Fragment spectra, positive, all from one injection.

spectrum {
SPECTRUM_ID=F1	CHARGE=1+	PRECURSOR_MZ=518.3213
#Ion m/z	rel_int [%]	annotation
104.1069	2.1
146.9819	97.8	C2H5NaO4P+
239.2371	1.0
257.2477	1.9
313.2740	72.2	C19H37O3+
335.2562	3.4
459.2486	100.0	C21H41NaO7P+
518.3220	21.8	C24H50NNaO7P+ (precursor)
}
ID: Tentatively the lipid LPC 16:0 (C24H50NO7P, [M+Na]+). tR 7.3 min.

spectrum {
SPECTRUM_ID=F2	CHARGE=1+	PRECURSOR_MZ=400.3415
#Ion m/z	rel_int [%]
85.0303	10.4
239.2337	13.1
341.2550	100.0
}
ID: The ion is C23H46NO4+. tR 7.3 min.

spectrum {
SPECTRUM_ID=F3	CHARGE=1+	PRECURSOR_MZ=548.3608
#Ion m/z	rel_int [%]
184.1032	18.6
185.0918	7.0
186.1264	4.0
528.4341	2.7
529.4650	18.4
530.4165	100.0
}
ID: Tentative composition C28H53NO7P+. The selected precursor is its M+2 isotope peak. tR 7.4 min.

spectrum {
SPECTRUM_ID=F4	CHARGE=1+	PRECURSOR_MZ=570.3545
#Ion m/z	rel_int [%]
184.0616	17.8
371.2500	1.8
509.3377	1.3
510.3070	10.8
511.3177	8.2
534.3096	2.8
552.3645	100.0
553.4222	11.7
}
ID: The ion is C30H53NO7P+. A better scan would help confirm this. Some main peaks are unassigned, so the spectrum may be mixed. tR 7.4 min.

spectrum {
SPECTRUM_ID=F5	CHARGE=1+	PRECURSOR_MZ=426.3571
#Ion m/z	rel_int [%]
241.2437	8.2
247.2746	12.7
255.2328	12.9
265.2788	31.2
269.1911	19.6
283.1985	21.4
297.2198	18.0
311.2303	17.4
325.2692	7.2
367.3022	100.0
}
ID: Tentative composition C25H48NO4+. A better scan would help confirm this. Some main peaks are unassigned, so the spectrum may be mixed. tR 7.6 min.

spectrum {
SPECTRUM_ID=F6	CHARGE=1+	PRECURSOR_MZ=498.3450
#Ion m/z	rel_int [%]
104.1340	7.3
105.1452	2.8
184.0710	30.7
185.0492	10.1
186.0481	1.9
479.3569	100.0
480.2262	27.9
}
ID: The ion is C24H51NO7P+. The selected precursor is its M+2 isotope peak. tR 7.6 min.

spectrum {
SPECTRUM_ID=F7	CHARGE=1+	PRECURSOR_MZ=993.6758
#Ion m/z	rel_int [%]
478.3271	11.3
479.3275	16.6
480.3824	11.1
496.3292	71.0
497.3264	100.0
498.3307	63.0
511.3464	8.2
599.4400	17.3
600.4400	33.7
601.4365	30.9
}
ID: Tentative composition C48H101N2O14P2+. The selected precursor is its M+2 isotope peak. tR 7.6 min.

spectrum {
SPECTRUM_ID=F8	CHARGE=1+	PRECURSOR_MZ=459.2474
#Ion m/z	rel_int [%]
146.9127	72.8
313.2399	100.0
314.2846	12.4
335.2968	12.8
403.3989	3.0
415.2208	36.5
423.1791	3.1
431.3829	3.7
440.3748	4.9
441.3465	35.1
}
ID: Tentative composition C21H41NaO7P+. A better scan would help confirm this. tR 7.7 min.

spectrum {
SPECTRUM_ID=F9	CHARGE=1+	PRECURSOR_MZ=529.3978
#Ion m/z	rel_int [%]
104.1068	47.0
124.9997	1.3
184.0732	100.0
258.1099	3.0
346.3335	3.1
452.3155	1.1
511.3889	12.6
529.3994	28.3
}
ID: Mass differences fit H2O to 511.3889. Ranked ion formulas (unconfirmed): C32H53N2O4+ 0.60; C25H58N2O7P+ 0.37. If right, neutral C32H52N2O4, [M+H]+. Assuming C32H53N2O4+: fragment formulas: 511.3889 C32H51N2O3+, 104.1068 C5H14NO+. tR 7.8 min.

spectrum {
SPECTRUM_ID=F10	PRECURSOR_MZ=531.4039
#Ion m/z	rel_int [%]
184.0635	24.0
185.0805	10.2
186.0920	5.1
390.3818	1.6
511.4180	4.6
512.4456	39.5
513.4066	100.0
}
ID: Tentative composition C33H55O5+. A better scan would help confirm this. Some main peaks are unassigned, so the spectrum may be mixed. tR 7.8 min.

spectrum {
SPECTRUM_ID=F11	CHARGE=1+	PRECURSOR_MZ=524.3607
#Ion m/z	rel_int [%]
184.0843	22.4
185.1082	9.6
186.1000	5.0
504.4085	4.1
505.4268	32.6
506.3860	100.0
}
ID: The ion is C26H53NO7P+. The selected precursor is its M+2 isotope peak. tR 7.8 min.

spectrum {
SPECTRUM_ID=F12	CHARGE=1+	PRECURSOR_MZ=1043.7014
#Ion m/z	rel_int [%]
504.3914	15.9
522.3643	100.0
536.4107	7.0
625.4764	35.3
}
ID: Tentative composition C52H105N2O14P2+. A better scan would help confirm this. Some main peaks are unassigned, so the spectrum may be mixed. tR 7.9 min.

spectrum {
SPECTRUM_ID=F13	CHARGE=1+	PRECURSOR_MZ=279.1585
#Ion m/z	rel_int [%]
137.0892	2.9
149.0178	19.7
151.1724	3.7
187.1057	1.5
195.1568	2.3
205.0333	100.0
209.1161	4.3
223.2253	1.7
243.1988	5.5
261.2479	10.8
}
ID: The ion is C16H23O4+. A better scan would help confirm this. Some main peaks are unassigned, so the spectrum may be mixed. tR 7.9 min.

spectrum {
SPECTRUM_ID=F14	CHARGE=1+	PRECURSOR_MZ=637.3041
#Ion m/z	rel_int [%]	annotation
147.1169	1.3
239.0468	1.2
295.1090	1.1
337.0237	6.6	C11H15O8P2+
393.0862	15.9	C15H23O8P2+
469.1176	4.3	C21H27O8P2+
525.1802	37.9	C25H35O8P2+
581.2424	100.0	C29H43O8P2+
637.3054	12.9	C33H51O8P2+ (precursor)
}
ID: Tentative composition C33H51O8P2+. This ion alone may not settle the call. tR 8.0 min.

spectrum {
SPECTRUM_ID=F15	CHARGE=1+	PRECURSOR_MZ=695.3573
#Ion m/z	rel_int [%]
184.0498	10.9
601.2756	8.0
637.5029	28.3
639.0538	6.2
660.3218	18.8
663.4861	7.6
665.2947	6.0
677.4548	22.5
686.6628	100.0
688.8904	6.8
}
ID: Tentative composition C35H57N2O8P2+. This ion alone may not settle the call. Some main peaks are unassigned, so the spectrum may be mixed. tR 8.0 min.

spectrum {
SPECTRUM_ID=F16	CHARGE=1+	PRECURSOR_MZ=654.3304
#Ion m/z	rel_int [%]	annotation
184.0732	12.5	C5H15NO4P+
337.0208	2.5
369.1808	8.2	C19H30O5P+
393.0851	9.0	C15H23O8P2+
469.0919	4.4
525.1815	20.8	C25H35O8P2+
581.2419	100.0	C29H43O8P2+
598.2667	11.6	C29H46NO8P2+
637.3048	35.3	C33H51O8P2+
654.3326	11.9	C33H54NO8P2+ (precursor)
}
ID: Tentative composition C33H54NO8P2+. tR 8.0 min.
Structure candidates for C33H50O8P2 [M+NH4]+, most likely first: CC(C)(C)c1ccc(OP2(=O)OCC3(CO2)COP(=O)(Oc2ccc(C(C)(C)C)cc2C(C)(C)C)OC3)c(C(C)(C)C)c1, p=33%; other, p=67%

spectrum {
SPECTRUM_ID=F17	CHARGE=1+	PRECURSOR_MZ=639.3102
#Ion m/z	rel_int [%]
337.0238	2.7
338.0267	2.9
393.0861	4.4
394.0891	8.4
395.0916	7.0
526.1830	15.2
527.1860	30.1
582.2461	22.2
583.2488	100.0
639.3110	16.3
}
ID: Mass differences fit C4H8 to 583.2488. Ranked ion formulas (unconfirmed): C31H47N2O12+ 0.09. tR 8.0 min.

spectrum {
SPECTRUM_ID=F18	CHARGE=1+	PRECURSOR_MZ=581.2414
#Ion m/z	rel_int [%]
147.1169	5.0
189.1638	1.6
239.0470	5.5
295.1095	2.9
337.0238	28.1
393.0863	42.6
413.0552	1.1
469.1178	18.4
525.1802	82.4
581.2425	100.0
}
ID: Mass differences fit C4H8 to 525.1802. Small ions: 147.1169 C11H15+. Ranked ion formulas (unconfirmed): C29H43O8P2+ 0.19. tR 8.0 min.

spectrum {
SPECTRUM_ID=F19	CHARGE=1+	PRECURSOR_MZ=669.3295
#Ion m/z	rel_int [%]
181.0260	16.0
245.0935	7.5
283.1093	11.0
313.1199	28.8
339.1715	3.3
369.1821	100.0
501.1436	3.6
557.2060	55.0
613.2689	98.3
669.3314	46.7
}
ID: Mass differences fit C4H8 to 613.2689. Ranked ion formulas (unconfirmed): C41H46N2NaO5+ 0.19. tR 8.3 min.

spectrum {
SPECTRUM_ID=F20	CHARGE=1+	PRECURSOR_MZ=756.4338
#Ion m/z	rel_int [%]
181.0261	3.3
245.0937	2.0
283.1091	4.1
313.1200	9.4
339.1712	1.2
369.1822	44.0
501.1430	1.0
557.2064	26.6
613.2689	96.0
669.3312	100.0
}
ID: Ranked ion formulas (unconfirmed): C33H67NNaO16+ 0.14. tR 8.3 min.

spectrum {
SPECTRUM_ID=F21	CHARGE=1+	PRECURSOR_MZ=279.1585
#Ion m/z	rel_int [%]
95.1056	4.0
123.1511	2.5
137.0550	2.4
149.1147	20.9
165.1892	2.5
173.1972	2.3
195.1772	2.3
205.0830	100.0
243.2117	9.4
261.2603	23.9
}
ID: Tentative composition C16H23O4+. A better scan would help confirm this. Some main peaks are unassigned, so the spectrum may be mixed. tR 8.5 min.

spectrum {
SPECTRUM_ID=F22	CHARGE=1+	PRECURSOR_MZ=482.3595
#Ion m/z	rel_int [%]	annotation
104.0492	100.0	C7H6N+
167.9496	5.1
184.0929	3.2
325.2227	2.6
401.1327	3.3
421.1802	37.3
422.2658	7.2
423.2419	5.2
464.3463	10.5
465.3873	17.1
}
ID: Tentatively the lipid LPC O-16:0 (C24H52NO6P, [M+H]+). A better scan would help confirm this. tR 8.5 min.

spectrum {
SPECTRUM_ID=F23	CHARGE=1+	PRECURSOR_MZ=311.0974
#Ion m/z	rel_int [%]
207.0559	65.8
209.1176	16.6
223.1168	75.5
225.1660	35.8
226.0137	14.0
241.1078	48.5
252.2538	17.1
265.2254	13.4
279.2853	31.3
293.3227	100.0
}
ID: Likely siloxane background ion. A better scan would help confirm this. tR 8.5 min.

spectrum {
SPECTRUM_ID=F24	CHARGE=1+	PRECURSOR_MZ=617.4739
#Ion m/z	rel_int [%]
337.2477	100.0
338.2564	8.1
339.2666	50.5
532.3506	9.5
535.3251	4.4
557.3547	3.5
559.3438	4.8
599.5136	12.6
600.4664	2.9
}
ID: Tentative composition C36H66NaO6+. This ion alone may not settle the call. tR 8.5 min.

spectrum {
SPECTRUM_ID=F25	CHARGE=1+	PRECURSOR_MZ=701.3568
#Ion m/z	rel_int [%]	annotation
189.0312	14.1	C7H10O4P+
241.0625	21.4	C11H14O4P+
245.0936	37.2	C11H18O4P+
297.1249	1.6
301.1565	3.1
315.1357	1.4
345.1463	2.1
371.1982	1.9
401.2084	100.0	C20H34O6P+
701.3583	1.5	C35H59O10P2+ (precursor)
}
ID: Tentative composition C35H59O10P2+. tR 8.6 min.

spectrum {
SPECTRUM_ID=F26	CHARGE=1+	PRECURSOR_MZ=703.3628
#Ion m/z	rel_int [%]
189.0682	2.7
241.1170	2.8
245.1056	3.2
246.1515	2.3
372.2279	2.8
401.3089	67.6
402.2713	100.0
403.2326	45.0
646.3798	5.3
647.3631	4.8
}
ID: Tentative composition C35H59O10P2+. The selected precursor is its M+2 isotope peak. tR 8.6 min.

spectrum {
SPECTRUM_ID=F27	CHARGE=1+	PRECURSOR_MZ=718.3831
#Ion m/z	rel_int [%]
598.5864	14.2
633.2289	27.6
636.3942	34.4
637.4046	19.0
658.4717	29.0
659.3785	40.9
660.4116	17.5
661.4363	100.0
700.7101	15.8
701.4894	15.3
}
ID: Tentative composition C35H62NO10P2+. This ion alone may not settle the call. Some main peaks are unassigned, so the spectrum may be mixed. tR 8.7 min.

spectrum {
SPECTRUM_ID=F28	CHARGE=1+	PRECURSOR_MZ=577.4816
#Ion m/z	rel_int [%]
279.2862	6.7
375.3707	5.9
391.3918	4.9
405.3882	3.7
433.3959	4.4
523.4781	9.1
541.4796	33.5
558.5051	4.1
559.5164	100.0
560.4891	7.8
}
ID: The ion is C36H65O5+. A better scan would help confirm this. Some main peaks are unassigned, so the spectrum may be mixed. tR 8.7 min.

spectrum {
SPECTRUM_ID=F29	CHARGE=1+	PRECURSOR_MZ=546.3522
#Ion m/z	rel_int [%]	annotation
104.1068	3.2
146.9818	100.0	C2H5NaO4P+
285.2789	1.6
341.3050	67.9	C21H41O3+
363.2874	3.1
487.2793	96.7	C23H45NaO7P+
546.3534	19.0	C26H54NNaO7P+ (precursor)
}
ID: Probably LPC 18:0, C26H54NO7P, as [M+Na]+. tR 8.8 min.

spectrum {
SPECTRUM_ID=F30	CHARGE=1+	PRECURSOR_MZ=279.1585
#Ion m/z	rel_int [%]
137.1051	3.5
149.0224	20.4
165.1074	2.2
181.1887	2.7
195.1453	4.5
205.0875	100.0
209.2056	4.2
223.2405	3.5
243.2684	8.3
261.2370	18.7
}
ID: Likely formula C16H22O4 ([M+H]+, ion C16H23O4+). tR 8.9 min.

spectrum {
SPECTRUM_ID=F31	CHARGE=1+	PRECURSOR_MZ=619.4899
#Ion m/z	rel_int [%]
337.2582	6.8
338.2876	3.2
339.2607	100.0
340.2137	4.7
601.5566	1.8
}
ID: Tentative composition C36H68NaO6+. A better scan would help confirm this. Some main peaks are unassigned, so the spectrum may be mixed. tR 9.1 min.

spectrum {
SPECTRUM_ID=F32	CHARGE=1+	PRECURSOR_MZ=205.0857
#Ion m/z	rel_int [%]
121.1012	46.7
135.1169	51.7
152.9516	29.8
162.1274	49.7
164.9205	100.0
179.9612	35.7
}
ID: The ion is C12H13O3+. A better scan would help confirm this. tR 9.1 min.

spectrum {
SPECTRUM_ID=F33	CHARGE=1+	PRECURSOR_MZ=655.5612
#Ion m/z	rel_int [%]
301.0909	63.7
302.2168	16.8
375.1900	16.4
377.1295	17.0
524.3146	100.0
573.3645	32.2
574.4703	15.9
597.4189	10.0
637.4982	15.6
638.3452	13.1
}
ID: Tentative composition C38H75N2O6+. A better scan would help confirm this. tR 9.1 min.

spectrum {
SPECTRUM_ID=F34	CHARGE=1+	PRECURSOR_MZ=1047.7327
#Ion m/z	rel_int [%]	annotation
104.1068	48.4	C5H14NO+
124.9999	1.9
184.0733	81.9	C5H15NO4P+
258.1101	3.0
341.3054	2.5
506.3608	17.3
524.3710	100.0
538.3869	1.6
}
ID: The ion is C52H109N2O14P2+. Class: Glycerophospholipids. tR 9.2 min.

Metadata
Sample origin: Homo sapiens
MS platform: LTQ Velos ETD
Run details: material: blood plasma; clinical group: undiagnosed disease network participant (proband or relative); method: LC-MS/MS lipidomics positive mode
Study: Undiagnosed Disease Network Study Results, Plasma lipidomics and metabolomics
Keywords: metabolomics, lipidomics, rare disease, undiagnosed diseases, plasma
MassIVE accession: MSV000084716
